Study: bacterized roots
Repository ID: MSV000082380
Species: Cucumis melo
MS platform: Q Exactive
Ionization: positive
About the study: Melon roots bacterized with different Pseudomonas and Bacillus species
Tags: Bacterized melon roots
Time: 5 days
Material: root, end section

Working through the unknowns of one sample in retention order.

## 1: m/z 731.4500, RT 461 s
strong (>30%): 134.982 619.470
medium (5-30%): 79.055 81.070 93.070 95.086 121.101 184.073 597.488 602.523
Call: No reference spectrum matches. No formula scored well. Fragments with one fitting formula: 121.101 C9H13+, 95.086 C7H11+, 93.070 C7H9+, 81.070 C6H9+, 79.055 C6H7+.

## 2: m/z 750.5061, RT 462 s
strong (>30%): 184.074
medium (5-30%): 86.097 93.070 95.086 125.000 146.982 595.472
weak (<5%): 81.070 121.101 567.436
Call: Likely formula C42H72NO8P ([M+H]+, ion C42H73NO8P+).
Assigned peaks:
m/z 81.070 C6H9+
m/z 86.097 C5H12N+
m/z 93.070 C7H9+
m/z 95.086 C7H11+
m/z 125.000 C2H6O4P+
m/z 184.074 C5H15NO4P+

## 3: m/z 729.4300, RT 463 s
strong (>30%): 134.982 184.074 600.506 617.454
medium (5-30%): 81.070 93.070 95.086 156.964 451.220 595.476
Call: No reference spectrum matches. No formula scored well. Fragments with one fitting formula: 95.086 C7H11+, 93.070 C7H9+, 81.070 C6H9+.

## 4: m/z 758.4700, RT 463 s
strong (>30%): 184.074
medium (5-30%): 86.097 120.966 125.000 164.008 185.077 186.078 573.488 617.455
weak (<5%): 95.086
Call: Best ion formula, uncertain: C41H70NNaO8P+. This ion alone may not settle the call.
Assigned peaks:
m/z 86.097 C5H12N+
m/z 95.086 C7H11+
m/z 164.008 C2H8NNaO4P+
m/z 573.488 C37H65O4+

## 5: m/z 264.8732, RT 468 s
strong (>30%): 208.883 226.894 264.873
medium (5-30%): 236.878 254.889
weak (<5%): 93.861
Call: Likely inorganic or metal-containing ion.

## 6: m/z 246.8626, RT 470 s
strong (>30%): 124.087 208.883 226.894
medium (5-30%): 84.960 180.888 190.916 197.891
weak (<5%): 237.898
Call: Likely inorganic or metal-containing ion.

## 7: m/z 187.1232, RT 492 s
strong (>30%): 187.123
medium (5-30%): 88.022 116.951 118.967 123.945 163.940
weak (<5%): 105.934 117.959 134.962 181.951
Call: Likely inorganic or metal-containing ion. A better scan would help confirm this.

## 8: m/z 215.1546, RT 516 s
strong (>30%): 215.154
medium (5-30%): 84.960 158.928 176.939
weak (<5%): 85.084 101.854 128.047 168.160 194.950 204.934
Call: Likely inorganic or metal-containing ion.
